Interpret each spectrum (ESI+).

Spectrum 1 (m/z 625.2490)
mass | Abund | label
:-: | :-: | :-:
121.065 | 127 | C8H9O+
201.058 | 66 | 
265.084 | 75 | 
279.116 | 155 | 
293.082 | 416 | C18H13O4+
307.096 | 548 | 
325.107 | 999 | 
351.077 | 174 | 
351.090 | 781 | 
462.181 | 946 | 
462.199 | 149 | 
488.180 | 51 | 
625.252 | 203 | C36H37N2O8+ (precursor)
Which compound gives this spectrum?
Likely Grossamide or its isomer, COc1cc(C2Oc3c(OC)cc(C=CC(=O)NCCc4ccc(O)cc4)cc3C2C(=O)NCCc2ccc(O)cc2)ccc1O or a close isomer (C36H36N2O8, [M+H]+). RT 4.3 min.
Chance of each structure for C36H36N2O8 [M+H]+: 0.34 Grossamide or its isomer, COc1cc(C2Oc3c(OC)cc(C=CC(=O)NCCc4ccc(O)cc4)cc3C2C(=O)NCCc2ccc(O)cc2)ccc1O; 0.05 COc1cc(C=C(C(=O)NCCc2ccc(O)cc2)C(=Cc2ccc(O)c(OC)c2)C(=O)NCCc2ccc(O)cc2)ccc1O; 0.03 COc1cc(O)cc(C2Oc3c(OC)cc(C=CC(=O)NCCc4ccc(O)cc4)cc3C2C(=O)NCCc2ccc(O)cc2)c1; 0.58 something else

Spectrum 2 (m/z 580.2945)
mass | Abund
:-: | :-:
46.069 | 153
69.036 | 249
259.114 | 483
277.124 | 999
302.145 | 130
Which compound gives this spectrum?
Tentative formulas, best first: C26H46NO13+, score 0.13. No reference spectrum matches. RT 4.6 min.

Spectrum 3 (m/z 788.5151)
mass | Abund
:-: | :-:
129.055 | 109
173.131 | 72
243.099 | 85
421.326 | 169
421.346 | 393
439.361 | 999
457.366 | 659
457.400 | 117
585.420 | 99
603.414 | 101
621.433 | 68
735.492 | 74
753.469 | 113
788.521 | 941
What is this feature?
Likely formula C41H70O13 ([M+NH4]+, ion C41H74NO13+). RT 4.8 min.

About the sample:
Source given for the study: unidentified soil organisms
Instrument: TripleTOF 5600
Study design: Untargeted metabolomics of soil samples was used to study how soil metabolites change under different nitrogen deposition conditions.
Method: positive mode, TripleTOF 5600
Material: soil
Title: Nitrogen deposition soil samples
Tags: untargeted soil metabolomics
MassIVE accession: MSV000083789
